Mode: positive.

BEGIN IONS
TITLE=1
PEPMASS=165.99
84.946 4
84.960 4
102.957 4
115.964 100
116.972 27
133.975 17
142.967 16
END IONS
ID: Reads as inorganic or metal-containing ion. (p = 0.80). It comes off at 5.3 min.

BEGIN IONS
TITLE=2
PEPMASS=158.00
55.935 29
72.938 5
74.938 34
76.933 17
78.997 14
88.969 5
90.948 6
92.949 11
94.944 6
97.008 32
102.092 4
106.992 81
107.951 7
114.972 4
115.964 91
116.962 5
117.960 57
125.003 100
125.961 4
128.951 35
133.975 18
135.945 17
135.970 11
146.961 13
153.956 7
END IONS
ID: Reads as inorganic or metal-containing ion. A better scan would help confirm this. (p = 0.78). It comes off at 5.4 min.

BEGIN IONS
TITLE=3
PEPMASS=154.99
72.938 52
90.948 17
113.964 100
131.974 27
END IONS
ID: Reads as inorganic or metal-containing ion. (p = 0.80). It comes off at 5.3 min.

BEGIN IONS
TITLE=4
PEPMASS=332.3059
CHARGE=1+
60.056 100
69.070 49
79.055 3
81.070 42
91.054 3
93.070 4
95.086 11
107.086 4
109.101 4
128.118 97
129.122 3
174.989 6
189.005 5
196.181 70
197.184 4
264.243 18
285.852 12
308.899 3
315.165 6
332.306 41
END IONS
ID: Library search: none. Formula: undetermined. Low-mass fragments fit 128.118 C6H14N3+, 95.086 C7H11+, 81.070 C6H9+, 69.070 C5H9+. It comes off at 5.3 min.

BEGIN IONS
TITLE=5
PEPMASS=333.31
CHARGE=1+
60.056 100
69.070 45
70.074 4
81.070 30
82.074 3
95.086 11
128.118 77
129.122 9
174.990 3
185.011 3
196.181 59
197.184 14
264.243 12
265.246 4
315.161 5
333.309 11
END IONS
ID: Ion C21H38N3+, likely [M+H]+ of C21H37N3; structure open. The selected precursor is its M+1 isotope peak. (p = 0.80). It comes off at 5.3 min.

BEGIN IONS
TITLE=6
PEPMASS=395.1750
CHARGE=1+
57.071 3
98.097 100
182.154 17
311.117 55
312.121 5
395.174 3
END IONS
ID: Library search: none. Formula: undetermined. Low-mass fragments fit 98.097 C6H12N+. It comes off at 5.3 min.

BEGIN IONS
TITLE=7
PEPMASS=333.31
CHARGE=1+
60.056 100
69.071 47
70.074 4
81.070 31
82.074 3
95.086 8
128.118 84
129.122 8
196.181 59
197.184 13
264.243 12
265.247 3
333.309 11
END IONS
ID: Ion C21H38N3+, likely [M+H]+ of C21H37N3; structure open. The selected precursor is its M+1 isotope peak. (p = 0.78). It comes off at 5.2 min.

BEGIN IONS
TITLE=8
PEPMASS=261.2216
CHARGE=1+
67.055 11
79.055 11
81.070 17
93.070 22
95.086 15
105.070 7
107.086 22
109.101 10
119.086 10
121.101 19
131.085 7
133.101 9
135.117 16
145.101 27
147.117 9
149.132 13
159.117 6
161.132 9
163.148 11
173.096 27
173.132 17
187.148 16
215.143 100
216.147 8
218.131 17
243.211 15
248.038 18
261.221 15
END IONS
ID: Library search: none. Formula: undetermined. Low-mass fragments fit 173.132 C13H17+, 163.148 C12H19+, 161.132 C12H17+, 159.117 C12H15+, 149.132 C11H17+, 147.117 C11H15+, 145.101 C11H13+, 131.085 C10H11+, 119.086 C9H11+, 109.101 C8H13+, 107.086 C8H11+, 105.070 C8H9+, 95.086 C7H11+, 93.070 C7H9+, 81.070 C6H9+, 79.055 C6H7+, 67.055 C5H7+. It comes off at 5.3 min.

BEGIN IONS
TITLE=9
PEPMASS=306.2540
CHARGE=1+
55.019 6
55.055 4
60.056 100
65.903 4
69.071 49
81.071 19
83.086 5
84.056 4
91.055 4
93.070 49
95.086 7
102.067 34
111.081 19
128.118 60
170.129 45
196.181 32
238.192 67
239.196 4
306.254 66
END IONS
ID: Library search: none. Formula: undetermined. Low-mass fragments fit 170.129 C8H16N3O+, 128.118 C6H14N3+, 111.081 C7H11O+, 102.067 C3H8N3O+, 95.086 C7H11+, 93.070 C7H9+, 81.071 C6H9+, 69.071 C5H9+. It comes off at 5.3 min.

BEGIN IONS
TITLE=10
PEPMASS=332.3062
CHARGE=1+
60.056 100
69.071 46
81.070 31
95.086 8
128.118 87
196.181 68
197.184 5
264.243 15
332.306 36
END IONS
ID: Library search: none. Formula: undetermined. Low-mass fragments fit 128.118 C6H14N3+, 95.086 C7H11+, 81.070 C6H9+, 69.071 C5H9+. It comes off at 5.3 min.

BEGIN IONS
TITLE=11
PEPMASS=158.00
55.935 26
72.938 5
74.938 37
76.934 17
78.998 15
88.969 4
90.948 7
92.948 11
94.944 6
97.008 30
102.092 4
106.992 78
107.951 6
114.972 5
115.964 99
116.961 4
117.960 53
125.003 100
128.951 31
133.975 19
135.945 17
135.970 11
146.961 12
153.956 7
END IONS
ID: Reads as inorganic or metal-containing ion. A better scan would help confirm this. (p = 0.78). It comes off at 5.3 min.

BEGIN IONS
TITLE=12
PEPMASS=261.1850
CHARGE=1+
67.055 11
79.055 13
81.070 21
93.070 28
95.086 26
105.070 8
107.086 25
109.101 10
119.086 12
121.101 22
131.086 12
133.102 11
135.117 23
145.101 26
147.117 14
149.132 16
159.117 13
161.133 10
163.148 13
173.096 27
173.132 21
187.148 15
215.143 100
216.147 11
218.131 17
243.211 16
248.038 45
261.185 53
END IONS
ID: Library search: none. Formula: undetermined. Low-mass fragments fit 173.132 C13H17+, 163.148 C12H19+, 161.133 C12H17+, 159.117 C12H15+, 149.132 C11H17+, 147.117 C11H15+, 145.101 C11H13+, 131.086 C10H11+, 119.086 C9H11+, 109.101 C8H13+, 107.086 C8H11+, 105.070 C8H9+, 95.086 C7H11+, 93.070 C7H9+, 81.070 C6H9+, 79.055 C6H7+, 67.055 C5H7+. It comes off at 5.3 min.

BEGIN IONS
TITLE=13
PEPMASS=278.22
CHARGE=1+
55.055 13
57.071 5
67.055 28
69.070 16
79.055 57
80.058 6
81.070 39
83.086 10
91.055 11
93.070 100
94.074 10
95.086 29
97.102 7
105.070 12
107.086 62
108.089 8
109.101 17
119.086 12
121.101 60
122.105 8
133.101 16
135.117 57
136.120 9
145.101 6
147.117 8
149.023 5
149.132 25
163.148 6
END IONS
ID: Ion formula C18H29O2+; adduct and structure open. Likely class: Fatty Acyls. The selected precursor is its M+1 isotope peak. (p = 0.91). It comes off at 5.4 min.

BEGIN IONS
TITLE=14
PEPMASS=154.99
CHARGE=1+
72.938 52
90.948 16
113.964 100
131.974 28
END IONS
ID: Reads as inorganic or metal-containing ion. (p = 0.80). It comes off at 5.3 min.

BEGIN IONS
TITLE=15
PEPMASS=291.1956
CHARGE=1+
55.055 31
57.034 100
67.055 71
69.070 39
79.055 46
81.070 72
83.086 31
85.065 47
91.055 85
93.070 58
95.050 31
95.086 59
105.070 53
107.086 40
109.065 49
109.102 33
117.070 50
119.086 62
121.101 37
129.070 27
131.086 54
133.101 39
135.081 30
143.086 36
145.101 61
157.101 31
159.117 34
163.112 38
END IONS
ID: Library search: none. Formula: undetermined. Low-mass fragments fit 163.112 C11H15O+, 159.117 C12H15+, 157.101 C12H13+, 145.101 C11H13+, 143.086 C11H11+, 135.081 C9H11O+, 131.086 C10H11+, 129.070 C10H9+, 119.086 C9H11+, 117.070 C9H9+, 109.102 C8H13+, 109.065 C7H9O+, 107.086 C8H11+, 105.070 C8H9+, 95.086 C7H11+, 95.050 C6H7O+, 93.070 C7H9+, 91.055 C7H7+, 85.065 C5H9O+, 83.086 C6H11+, 81.070 C6H9+, 79.055 C6H7+, 69.070 C5H9+. It comes off at 5.3 min.

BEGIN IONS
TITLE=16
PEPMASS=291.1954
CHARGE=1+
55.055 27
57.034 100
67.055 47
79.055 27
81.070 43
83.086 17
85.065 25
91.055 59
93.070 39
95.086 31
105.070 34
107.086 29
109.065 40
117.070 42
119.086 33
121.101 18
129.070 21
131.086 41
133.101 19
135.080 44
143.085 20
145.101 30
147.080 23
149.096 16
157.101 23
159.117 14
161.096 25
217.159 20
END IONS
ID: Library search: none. Formula: undetermined. Low-mass fragments fit 159.117 C12H15+, 157.101 C12H13+, 149.096 C10H13O+, 145.101 C11H13+, 143.085 C11H11+, 135.080 C9H11O+, 131.086 C10H11+, 129.070 C10H9+, 119.086 C9H11+, 117.070 C9H9+, 109.065 C7H9O+, 107.086 C8H11+, 105.070 C8H9+, 95.086 C7H11+, 93.070 C7H9+, 91.055 C7H7+, 85.065 C5H9O+, 83.086 C6H11+, 81.070 C6H9+, 79.055 C6H7+, 67.055 C5H7+. It comes off at 5.3 min.

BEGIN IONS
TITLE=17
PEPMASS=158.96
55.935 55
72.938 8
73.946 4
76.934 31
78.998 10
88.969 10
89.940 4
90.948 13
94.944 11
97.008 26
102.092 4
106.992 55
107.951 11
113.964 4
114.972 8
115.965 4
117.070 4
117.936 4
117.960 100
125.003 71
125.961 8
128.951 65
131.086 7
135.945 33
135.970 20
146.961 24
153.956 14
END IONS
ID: Reads as calcium adduct ion (CaC4H2NO2Na+). (p = 0.69). It comes off at 5.3 min.

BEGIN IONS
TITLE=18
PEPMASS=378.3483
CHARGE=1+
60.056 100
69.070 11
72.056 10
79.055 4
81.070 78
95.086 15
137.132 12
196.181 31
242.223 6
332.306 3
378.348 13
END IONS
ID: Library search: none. Formula: undetermined. Low-mass fragments fit 137.132 C10H17+, 95.086 C7H11+, 81.070 C6H9+, 69.070 C5H9+. It comes off at 5.3 min.

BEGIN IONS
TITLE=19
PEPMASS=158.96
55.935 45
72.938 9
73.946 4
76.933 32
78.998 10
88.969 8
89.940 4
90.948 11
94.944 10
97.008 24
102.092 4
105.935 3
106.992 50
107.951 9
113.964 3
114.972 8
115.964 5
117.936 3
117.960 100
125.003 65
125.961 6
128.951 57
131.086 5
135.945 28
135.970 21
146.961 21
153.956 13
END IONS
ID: Reads as calcium adduct ion (CaC4H2NO2Na+). (p = 0.69). It comes off at 5.3 min.

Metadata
Organism or sample type: Euphorbiaceae
Instrument: Q-Exactive Plus
Preparation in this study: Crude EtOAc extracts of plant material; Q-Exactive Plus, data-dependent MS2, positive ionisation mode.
Extract: ethyl acetate
Setting: New Caledonia
Method: Q-Exactive Plus, ddMS2, positive mode
Material: plant crude extract
Dataset: New Caledonian Euphorbiaceae part1
